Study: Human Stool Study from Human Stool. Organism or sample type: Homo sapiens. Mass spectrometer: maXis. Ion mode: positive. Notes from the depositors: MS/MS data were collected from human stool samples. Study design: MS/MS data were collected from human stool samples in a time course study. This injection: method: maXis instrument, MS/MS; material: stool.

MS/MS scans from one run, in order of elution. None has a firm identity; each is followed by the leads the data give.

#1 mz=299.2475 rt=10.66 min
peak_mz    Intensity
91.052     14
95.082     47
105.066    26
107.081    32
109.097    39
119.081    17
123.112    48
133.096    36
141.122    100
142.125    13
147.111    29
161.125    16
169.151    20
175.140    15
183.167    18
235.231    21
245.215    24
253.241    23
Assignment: Precursor loses CH2O2 to 253.241, 3 H2O to 245.215, CH2O2 + H2O to 235.231.

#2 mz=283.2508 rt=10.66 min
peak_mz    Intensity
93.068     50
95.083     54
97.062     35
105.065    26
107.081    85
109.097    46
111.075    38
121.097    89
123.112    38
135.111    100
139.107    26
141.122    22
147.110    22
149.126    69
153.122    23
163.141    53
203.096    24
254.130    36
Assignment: No confident match or formula.

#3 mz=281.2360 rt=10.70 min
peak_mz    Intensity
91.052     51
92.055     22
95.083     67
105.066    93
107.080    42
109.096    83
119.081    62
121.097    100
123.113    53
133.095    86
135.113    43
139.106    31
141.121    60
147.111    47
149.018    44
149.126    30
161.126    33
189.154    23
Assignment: The ion at 141.121 would be the monomer if this is a proton-bound dimer.

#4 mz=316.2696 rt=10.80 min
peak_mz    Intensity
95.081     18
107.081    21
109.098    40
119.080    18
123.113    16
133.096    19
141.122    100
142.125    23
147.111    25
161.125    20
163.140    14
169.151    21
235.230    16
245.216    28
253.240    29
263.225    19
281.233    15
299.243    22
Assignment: Precursor loses NH3 to 299.243, H2O + NH3 to 281.233. Fragments with one fitting formula: 119.080 C4H11N2O2+.

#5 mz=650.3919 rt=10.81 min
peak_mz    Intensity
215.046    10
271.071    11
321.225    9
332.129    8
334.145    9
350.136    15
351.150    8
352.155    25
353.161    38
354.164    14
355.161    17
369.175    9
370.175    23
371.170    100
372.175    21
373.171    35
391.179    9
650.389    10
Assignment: Ranked ion formulas (unconfirmed): C35H56NO10+ (96% of fragment height).

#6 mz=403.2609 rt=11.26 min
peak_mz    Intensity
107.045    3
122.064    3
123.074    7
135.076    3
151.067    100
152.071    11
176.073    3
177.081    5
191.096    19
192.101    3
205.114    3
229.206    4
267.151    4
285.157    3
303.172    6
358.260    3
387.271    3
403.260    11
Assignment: Ranked ion formulas (unconfirmed): C20H39N2O4S+ (88% of fragment height).

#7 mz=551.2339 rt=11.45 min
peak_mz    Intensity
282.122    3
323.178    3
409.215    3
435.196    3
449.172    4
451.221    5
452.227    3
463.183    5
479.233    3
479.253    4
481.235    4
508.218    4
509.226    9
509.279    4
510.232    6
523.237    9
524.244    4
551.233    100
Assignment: Precursor loses CO to 523.237, C2H2O to 509.226.

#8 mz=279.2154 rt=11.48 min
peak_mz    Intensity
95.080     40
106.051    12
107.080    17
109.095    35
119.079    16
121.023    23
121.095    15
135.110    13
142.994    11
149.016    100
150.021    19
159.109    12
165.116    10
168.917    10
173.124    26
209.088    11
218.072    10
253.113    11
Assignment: No confident match or formula.
